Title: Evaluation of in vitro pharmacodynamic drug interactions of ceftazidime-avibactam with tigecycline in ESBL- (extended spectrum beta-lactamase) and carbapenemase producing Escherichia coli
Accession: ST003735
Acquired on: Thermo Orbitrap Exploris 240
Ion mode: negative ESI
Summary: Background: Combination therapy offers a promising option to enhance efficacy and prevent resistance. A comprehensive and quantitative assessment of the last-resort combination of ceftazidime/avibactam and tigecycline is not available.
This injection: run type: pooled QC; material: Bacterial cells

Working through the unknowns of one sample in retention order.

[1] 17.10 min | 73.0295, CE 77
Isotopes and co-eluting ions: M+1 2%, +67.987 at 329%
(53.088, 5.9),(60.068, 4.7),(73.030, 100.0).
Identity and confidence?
Ion formula C3H5O2-; adduct and structure open. A better scan would help confirm this.

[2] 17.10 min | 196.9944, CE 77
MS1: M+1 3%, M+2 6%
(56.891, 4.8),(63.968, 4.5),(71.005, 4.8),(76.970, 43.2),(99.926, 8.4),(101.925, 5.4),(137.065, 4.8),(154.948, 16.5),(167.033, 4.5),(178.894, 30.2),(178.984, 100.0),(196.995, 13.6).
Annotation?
Likely inorganic or metal-containing ion.

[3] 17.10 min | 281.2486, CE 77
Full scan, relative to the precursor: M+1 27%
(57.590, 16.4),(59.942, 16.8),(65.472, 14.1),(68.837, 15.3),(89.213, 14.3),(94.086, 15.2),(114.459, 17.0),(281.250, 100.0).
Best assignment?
Ion formula C18H33O2-; adduct and structure open. A better scan would help confirm this. Some main peaks are unassigned, so the spectrum may be mixed.

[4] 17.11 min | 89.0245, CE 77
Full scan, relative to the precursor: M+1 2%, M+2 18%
(43.019, 33.8) "C2H3O-",(66.458, 4.1),(89.025, 100.0) "C3H5O3- precursor".
What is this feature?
Ion formula C3H5O3-; adduct and structure open. A better scan would help confirm this.

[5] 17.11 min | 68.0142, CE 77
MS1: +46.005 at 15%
(41.266, 8.2),(50.004, 59.7) "C3N-",(65.054, 7.0),(68.014, 100.0) "C3H2NO- precursor".
What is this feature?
Ion C3H2NO-, likely [M-H]- of C3H3NO; structure open. A better scan would help confirm this.
Chance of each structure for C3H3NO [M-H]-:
- 4% 2-aminocycloprop-2-en-1-one, Nc1cc1=O
- 4% Propiolamide, C#CC(N)=O
- 3% Acetyl cyanide, CC(=O)C#N
- 89% not listed

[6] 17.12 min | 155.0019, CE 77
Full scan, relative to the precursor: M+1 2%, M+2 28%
(41.999, 28.1),(59.014, 35.6) "C2H3O2-",(76.965, 26.4),(76.970, 100.0) "CHO2S-",(113.844, 24.8).
What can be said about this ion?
Ion formula probably C3H7O5S-.

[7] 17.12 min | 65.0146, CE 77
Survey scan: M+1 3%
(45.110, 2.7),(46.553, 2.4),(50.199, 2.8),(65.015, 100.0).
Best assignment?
Ion formula C3HN2-; adduct and structure open. A better scan would help confirm this.

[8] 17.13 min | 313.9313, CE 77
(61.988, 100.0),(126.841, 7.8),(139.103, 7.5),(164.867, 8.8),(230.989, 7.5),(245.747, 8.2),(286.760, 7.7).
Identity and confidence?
Likely inorganic or metal-containing ion. A better scan would help confirm this.
